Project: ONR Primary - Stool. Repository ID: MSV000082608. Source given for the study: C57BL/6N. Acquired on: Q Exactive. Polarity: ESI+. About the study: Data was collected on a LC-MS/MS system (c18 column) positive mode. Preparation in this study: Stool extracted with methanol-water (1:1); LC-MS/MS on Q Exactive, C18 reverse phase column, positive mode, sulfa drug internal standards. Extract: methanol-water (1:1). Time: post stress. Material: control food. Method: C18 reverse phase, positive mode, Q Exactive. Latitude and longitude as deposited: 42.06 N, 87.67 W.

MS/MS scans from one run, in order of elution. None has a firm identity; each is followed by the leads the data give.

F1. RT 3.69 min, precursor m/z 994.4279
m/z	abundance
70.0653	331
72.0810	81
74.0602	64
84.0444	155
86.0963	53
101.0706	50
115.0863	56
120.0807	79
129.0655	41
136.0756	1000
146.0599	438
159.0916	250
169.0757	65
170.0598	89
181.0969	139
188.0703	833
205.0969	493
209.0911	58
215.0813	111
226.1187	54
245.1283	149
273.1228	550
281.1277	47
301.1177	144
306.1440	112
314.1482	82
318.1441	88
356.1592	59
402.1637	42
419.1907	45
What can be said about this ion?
Small ions: 159.0916 C10H11N2+, 136.0756 C8H10NO+, 120.0807 C8H10N+, 115.0863 C5H11N2O+, 86.0963 C5H12N+, 84.0444 C4H6NO+, 74.0602 C3H8NO+, 72.0810 C4H10N+, 70.0653 C4H8N+. Often a marker: 159.0916 (tryptophan immonium), 136.0756 (tyrosine immonium), 84.0444 (glutamate or glutamine fragment); isomers are possible.

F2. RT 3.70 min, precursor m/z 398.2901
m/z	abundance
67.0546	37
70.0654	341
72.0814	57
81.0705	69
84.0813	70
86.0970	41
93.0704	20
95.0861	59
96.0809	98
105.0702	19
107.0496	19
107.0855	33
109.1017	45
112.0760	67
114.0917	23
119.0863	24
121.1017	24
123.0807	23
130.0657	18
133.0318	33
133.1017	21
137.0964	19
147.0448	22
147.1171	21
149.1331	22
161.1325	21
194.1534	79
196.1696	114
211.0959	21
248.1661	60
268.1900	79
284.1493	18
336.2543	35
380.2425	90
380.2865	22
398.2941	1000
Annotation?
Candidate ion formulas, none certain: C22H40NO5+ (score 0.85, explains 83%). Assuming C22H40NO5+: fragment formulas: 336.2543 C20H34NO3+, 284.1493 C14H22NO5+, 268.1900 C15H26NO3+, 211.0959 C11H15O4+, 196.1696 C12H22NO+, 194.1534 C12H20NO+, 161.1325 C12H17+, 149.1331 C11H17+, 147.1171 C11H15+, 147.0448 C9H7O2+, 137.0964 C9H13O+, 133.1017 C10H13+, 130.0657 C9H8N+, 123.0807 C8H11O+, 121.1017 C9H13+, 119.0863 C9H11+, 114.0917 C6H12NO+, 112.0760 C6H10NO+, 109.1017 C8H13+, 107.0855 C8H11+, 107.0496 C7H7O+, 105.0702 C8H9+, 96.0809 C6H10N+, 95.0861 C7H11+, 93.0704 C7H9+, 86.0970 C5H12N+, 84.0813 C5H10N+, 81.0705 C6H9+, 72.0814 C4H10N+, 70.0654 C4H8N+, 67.0546 C5H7+.

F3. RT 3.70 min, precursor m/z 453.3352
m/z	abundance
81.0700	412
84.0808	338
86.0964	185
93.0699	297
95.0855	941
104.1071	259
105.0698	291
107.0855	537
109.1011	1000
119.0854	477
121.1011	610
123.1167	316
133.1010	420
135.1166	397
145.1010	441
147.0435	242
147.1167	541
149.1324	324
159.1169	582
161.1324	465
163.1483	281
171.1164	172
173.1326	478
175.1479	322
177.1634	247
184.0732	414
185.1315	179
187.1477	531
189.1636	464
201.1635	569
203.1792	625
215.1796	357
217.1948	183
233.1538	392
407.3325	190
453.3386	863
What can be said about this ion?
Small ions: 173.1326 C13H17+, 171.1164 C13H15+, 163.1483 C12H19+, 161.1324 C12H17+, 159.1169 C12H15+, 149.1324 C11H17+, 147.1167 C11H15+, 145.1010 C11H13+, 135.1166 C10H15+, 133.1010 C10H13+, 123.1167 C9H15+, 121.1011 C9H13+, 119.0854 C9H11+, 109.1011 C8H13+, 107.0855 C8H11+, 105.0698 C8H9+, 104.1071 C5H14NO+, 95.0855 C7H11+, 93.0699 C7H9+, 86.0964 C5H12N+, 84.0808 C5H10N+, 81.0700 C6H9+. Often a marker: 104.1071 (choline), 84.0808 (lysine or pipecolate immonium); isomers are possible.

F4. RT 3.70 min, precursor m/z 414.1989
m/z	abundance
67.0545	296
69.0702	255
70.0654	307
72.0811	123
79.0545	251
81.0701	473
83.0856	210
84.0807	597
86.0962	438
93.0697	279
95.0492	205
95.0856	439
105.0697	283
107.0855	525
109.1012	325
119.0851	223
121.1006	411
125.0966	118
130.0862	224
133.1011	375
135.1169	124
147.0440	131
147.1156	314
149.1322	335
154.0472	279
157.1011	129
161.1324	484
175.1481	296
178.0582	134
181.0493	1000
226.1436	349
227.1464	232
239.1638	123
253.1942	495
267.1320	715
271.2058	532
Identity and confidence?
Small ions: 161.1324 C12H17+, 157.1011 C12H13+, 149.1322 C11H17+, 135.1169 C10H15+, 133.1011 C10H13+, 130.0862 C6H12NO2+, 125.0966 C8H13O+, 121.1006 C9H13+, 119.0851 C9H11+, 109.1012 C8H13+, 107.0855 C8H11+, 105.0697 C8H9+, 95.0856 C7H11+, 95.0492 C6H7O+, 93.0697 C7H9+, 86.0962 C5H12N+, 84.0807 C5H10N+, 83.0856 C6H11+, 81.0701 C6H9+, 79.0545 C6H7+, 72.0811 C4H10N+, 70.0654 C4H8N+, 69.0702 C5H9+, 67.0545 C5H7+. Often a marker: 86.0962 (leucine or isoleucine immonium), 84.0807 (lysine or pipecolate immonium), 70.0654 (proline immonium); isomers are possible.

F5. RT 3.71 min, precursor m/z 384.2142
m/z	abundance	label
60.0812	51	C3H10N+
86.0964	203	C5H12N+
104.1069	986	C5H14NO+
124.9998	67	C2H6O4P+
184.0732	1000	C5H15NO4P+
201.1483	85	C11H21O3+ loss of C5H14NO4P
366.2032	78	C16H33NO6P+ loss of H2O
384.2137	139	C16H35NO7P+ precursor
Identity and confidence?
A weak lead: LPC 8:0, C16H34NO7P, [M+H]+. Confidence 0.62.

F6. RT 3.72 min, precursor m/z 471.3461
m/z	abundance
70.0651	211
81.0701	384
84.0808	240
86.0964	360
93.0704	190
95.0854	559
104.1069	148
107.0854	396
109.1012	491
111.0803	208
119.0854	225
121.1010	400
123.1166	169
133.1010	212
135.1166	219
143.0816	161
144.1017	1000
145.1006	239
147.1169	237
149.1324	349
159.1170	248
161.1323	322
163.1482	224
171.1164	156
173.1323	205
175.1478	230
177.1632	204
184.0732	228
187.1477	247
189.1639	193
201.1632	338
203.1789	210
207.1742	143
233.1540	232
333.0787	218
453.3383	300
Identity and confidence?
Small ions: 173.1323 C13H17+, 171.1164 C13H15+, 163.1482 C12H19+, 161.1323 C12H17+, 159.1170 C12H15+, 149.1324 C11H17+, 147.1169 C11H15+, 145.1006 C11H13+, 144.1017 C7H14NO2+, 143.0816 C6H11N2O2+, 135.1166 C10H15+, 133.1010 C10H13+, 123.1166 C9H15+, 121.1010 C9H13+, 119.0854 C9H11+, 111.0803 C7H11O+, 109.1012 C8H13+, 107.0854 C8H11+, 104.1069 C5H14NO+, 95.0854 C7H11+, 93.0704 C7H9+, 86.0964 C5H12N+, 84.0808 C5H10N+, 81.0701 C6H9+, 70.0651 C4H8N+. Often a marker: 84.0808 (lysine or pipecolate immonium), 70.0651 (proline immonium); isomers are possible.

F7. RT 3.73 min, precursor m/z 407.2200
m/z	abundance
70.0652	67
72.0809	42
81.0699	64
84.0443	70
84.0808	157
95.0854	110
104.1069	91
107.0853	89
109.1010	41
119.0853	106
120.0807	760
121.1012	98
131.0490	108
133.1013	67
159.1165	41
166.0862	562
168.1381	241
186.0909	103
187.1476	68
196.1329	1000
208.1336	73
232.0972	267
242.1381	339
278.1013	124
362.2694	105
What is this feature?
Candidate ion formulas, none certain: C18H35N2O6S+ (score 0.09, explains 86%). Small ions: 168.1381 C10H18NO+, 133.1013 C10H13+, 121.1012 C9H13+, 120.0807 C8H10N+, 119.0853 C9H11+, 107.0853 C8H11+, 104.1069 C5H14NO+, 95.0854 C7H11+, 84.0808 C5H10N+, 84.0443 C4H6NO+, 81.0699 C6H9+, 70.0652 C4H8N+. Often a marker: 120.0807 (phenylalanine immonium), 84.0808 (lysine or pipecolate immonium); isomers are possible.

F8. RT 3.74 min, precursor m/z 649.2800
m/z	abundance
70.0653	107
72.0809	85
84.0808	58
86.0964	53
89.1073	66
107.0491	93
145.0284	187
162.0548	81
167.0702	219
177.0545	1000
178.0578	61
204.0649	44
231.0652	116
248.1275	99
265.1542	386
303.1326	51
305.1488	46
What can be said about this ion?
Candidate ion formulas, none certain: C28H45N2O15+ (score 0.28, explains 97%). Small ions: 107.0491 C7H7O+, 89.1073 C4H13N2+, 86.0964 C5H12N+, 84.0808 C5H10N+, 72.0809 C4H10N+, 70.0653 C4H8N+.

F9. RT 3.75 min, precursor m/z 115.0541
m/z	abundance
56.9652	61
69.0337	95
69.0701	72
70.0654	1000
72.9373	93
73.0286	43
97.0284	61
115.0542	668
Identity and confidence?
Unassigned.

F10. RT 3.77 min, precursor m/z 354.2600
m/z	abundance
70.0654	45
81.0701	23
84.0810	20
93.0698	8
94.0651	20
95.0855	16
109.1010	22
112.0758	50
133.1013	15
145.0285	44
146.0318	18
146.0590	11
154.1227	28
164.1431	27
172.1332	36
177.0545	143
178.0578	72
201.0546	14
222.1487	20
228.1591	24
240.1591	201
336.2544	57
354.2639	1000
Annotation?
Small ions: 172.1332 C9H18NO2+, 154.1227 C9H16NO+, 133.1013 C10H13+, 112.0758 C6H10NO+, 109.1010 C8H13+, 95.0855 C7H11+, 94.0651 C6H8N+, 84.0810 C5H10N+, 81.0701 C6H9+, 70.0654 C4H8N+. Often a marker: 70.0654 (proline immonium); isomers are possible.

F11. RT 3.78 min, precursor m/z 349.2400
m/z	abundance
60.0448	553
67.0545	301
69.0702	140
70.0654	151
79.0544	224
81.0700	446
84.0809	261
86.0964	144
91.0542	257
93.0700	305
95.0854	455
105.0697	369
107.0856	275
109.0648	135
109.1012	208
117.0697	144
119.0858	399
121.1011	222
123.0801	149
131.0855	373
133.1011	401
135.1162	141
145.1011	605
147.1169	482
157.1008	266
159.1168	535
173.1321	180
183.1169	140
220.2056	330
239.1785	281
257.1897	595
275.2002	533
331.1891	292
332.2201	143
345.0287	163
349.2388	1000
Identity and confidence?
Small ions: 173.1321 C13H17+, 159.1168 C12H15+, 157.1008 C12H13+, 147.1169 C11H15+, 145.1011 C11H13+, 135.1162 C10H15+, 133.1011 C10H13+, 131.0855 C10H11+, 121.1011 C9H13+, 119.0858 C9H11+, 117.0697 C9H9+, 109.1012 C8H13+, 109.0648 C7H9O+, 107.0856 C8H11+, 105.0697 C8H9+, 95.0854 C7H11+, 93.0700 C7H9+, 91.0542 C7H7+, 86.0964 C5H12N+, 84.0809 C5H10N+, 81.0700 C6H9+, 79.0544 C6H7+, 70.0654 C4H8N+, 69.0702 C5H9+, 67.0545 C5H7+, 60.0448 C2H6NO+. Often a marker: 91.0542 (benzyl or tropylium), 86.0964 (leucine or isoleucine immonium), 84.0809 (lysine or pipecolate immonium); isomers are possible.

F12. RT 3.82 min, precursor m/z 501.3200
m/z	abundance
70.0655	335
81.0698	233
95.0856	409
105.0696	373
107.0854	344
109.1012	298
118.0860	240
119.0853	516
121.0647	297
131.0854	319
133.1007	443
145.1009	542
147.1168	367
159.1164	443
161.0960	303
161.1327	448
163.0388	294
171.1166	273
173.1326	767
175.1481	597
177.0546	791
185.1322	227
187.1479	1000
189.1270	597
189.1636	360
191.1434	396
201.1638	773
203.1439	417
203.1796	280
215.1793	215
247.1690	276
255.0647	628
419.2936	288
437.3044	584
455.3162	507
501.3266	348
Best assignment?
Precursor loses CH2O2 to 455.3162, CH2O2 + H2O to 437.3044. Small ions: 173.1326 C13H17+, 171.1166 C13H15+, 161.1327 C12H17+, 159.1164 C12H15+, 147.1168 C11H15+, 145.1009 C11H13+, 133.1007 C10H13+, 131.0854 C10H11+, 121.0647 C8H9O+, 119.0853 C9H11+, 118.0860 C5H12NO2+, 109.1012 C8H13+, 107.0854 C8H11+, 105.0696 C8H9+, 95.0856 C7H11+, 81.0698 C6H9+, 70.0655 C4H8N+. Often a marker: 70.0655 (proline immonium); isomers are possible.

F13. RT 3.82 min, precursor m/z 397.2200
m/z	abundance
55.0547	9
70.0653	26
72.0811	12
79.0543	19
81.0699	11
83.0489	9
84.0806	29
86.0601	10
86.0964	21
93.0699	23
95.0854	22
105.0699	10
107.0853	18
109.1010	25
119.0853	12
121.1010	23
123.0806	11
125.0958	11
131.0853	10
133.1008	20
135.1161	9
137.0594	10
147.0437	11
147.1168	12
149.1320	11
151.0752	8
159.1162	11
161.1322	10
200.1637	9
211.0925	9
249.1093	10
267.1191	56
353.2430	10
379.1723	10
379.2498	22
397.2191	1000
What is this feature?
Small ions: 161.1322 C12H17+, 159.1162 C12H15+, 149.1320 C11H17+, 147.1168 C11H15+, 135.1161 C10H15+, 133.1008 C10H13+, 131.0853 C10H11+, 123.0806 C8H11O+, 121.1010 C9H13+, 119.0853 C9H11+, 109.1010 C8H13+, 107.0853 C8H11+, 105.0699 C8H9+, 95.0854 C7H11+, 93.0699 C7H9+, 86.0964 C5H12N+, 86.0601 C4H8NO+, 84.0806 C5H10N+, 83.0489 C5H7O+, 81.0699 C6H9+, 79.0543 C6H7+, 72.0811 C4H10N+, 70.0653 C4H8N+, 55.0547 C4H7+. Often a marker: 86.0964 (leucine or isoleucine immonium), 84.0806 (lysine or pipecolate immonium), 70.0653 (proline immonium); isomers are possible.

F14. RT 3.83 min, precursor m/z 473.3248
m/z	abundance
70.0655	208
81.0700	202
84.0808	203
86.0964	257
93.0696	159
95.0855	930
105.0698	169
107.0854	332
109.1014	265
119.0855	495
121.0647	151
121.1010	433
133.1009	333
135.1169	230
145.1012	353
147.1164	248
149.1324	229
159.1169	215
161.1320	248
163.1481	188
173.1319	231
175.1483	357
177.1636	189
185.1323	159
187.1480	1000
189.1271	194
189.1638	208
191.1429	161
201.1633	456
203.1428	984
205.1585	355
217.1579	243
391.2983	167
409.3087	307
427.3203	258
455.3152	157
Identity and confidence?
Precursor loses H2O to 455.3152, CH2O2 to 427.3203, CH2O2 + H2O to 409.3087. Small ions: 173.1319 C13H17+, 163.1481 C12H19+, 161.1320 C12H17+, 159.1169 C12H15+, 149.1324 C11H17+, 147.1164 C11H15+, 145.1012 C11H13+, 135.1169 C10H15+, 133.1009 C10H13+, 121.1010 C9H13+, 121.0647 C8H9O+, 119.0855 C9H11+, 109.1014 C8H13+, 107.0854 C8H11+, 105.0698 C8H9+, 95.0855 C7H11+, 93.0696 C7H9+, 86.0964 C5H12N+, 84.0808 C5H10N+, 81.0700 C6H9+, 70.0655 C4H8N+. Often a marker: 86.0964 (leucine or isoleucine immonium), 84.0808 (lysine or pipecolate immonium), 70.0655 (proline immonium); isomers are possible.

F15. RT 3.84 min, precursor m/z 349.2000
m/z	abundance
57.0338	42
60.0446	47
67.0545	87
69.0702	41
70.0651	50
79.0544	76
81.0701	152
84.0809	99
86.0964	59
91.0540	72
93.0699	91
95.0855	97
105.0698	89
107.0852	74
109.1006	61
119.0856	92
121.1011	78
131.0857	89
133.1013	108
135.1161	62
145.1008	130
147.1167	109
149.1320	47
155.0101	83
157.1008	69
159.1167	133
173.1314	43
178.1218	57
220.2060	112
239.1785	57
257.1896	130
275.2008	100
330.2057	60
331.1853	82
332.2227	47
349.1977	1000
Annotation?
Precursor loses C2H2O3 to 275.2008. Small ions: 159.1167 C12H15+, 157.1008 C12H13+, 149.1320 C11H17+, 147.1167 C11H15+, 145.1008 C11H13+, 135.1161 C10H15+, 133.1013 C10H13+, 131.0857 C10H11+, 121.1011 C9H13+, 119.0856 C9H11+, 109.1006 C8H13+, 107.0852 C8H11+, 105.0698 C8H9+, 95.0855 C7H11+, 93.0699 C7H9+, 91.0540 C7H7+, 86.0964 C5H12N+, 84.0809 C5H10N+, 81.0701 C6H9+, 79.0544 C6H7+, 70.0651 C4H8N+, 69.0702 C5H9+, 67.0545 C5H7+, 60.0446 C2H6NO+, 57.0338 C3H5O+. Often a marker: 91.0540 (benzyl or tropylium), 86.0964 (leucine or isoleucine immonium), 84.0809 (lysine or pipecolate immonium); isomers are possible.
